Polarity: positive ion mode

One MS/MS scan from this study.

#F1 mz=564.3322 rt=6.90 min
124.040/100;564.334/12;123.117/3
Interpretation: Best ion formula, uncertain: C34H46NO6+. (p = 0.55).
Assigned peaks: 124.040: C6H6NO2+; 564.334: precursor
